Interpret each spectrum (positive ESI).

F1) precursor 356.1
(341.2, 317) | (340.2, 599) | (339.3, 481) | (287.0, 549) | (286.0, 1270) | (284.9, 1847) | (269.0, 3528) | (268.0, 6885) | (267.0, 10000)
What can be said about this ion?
Reads as inorganic or metal-containing ion. Observed at 59.0 min.

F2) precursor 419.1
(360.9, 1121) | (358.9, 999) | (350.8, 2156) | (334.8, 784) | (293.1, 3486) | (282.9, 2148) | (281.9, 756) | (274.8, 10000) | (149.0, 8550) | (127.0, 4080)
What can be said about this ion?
Reads as inorganic or metal-containing ion. Observed at 58.8 min.

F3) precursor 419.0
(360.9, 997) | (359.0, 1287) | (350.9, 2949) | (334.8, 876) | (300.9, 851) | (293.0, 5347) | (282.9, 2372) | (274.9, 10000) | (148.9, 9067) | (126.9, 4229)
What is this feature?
Reads as inorganic or metal-containing ion. Observed at 59.1 min.

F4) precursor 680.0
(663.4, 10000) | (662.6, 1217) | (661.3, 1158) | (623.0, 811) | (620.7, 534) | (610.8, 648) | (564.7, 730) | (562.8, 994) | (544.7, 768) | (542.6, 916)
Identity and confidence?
Reads as inorganic or metal-containing ion. Observed at 59.9 min.

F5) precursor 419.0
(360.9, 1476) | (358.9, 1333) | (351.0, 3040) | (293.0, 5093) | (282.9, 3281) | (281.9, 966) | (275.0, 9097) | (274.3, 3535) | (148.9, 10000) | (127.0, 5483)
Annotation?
Reads as inorganic or metal-containing ion. Observed at 59.6 min.

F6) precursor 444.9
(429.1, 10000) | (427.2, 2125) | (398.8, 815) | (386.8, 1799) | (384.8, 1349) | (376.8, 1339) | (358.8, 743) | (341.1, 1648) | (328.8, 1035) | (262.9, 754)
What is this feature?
Reads as inorganic or metal-containing ion. Observed at 59.7 min.

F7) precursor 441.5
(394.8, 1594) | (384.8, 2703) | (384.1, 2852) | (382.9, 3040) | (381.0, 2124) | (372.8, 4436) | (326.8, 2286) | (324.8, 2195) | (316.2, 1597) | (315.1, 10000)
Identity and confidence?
Reads as inorganic or metal-containing ion. Observed at 58.7 min.

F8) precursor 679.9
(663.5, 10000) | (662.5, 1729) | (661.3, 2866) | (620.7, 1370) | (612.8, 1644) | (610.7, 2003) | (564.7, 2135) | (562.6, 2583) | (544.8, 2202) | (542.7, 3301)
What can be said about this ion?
Reads as inorganic or metal-containing ion. Observed at 59.8 min.

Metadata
Species: Pelagomonas sp.
Mass spectrometer: LTQ XL
Study design: Total lipid extracts of five marine eukaryotic phytoplankton cultures were profiled by intact polar lipid mass spectrometry in positive mode. The design compares lipid profiles across different phytoplankton species, with one Pelagomonas culture grown without iron.
Preparation in this study: Total lipid extracts of phytoplankton cultures analysed by LC-MS on an LTQ XL in positive ion mode.
Run details: strain: CCMP1756; method: LTQ XL, positive mode; extract: total lipid extract; medium: iron-free medium
Data set: Eukaryotic marine phytoplankton cultures total lipid extracts positive mode
Keywords: intact polar lipids, eukaryotic marine phytoplankton, phytoplankton cultures, lipids
MassIVE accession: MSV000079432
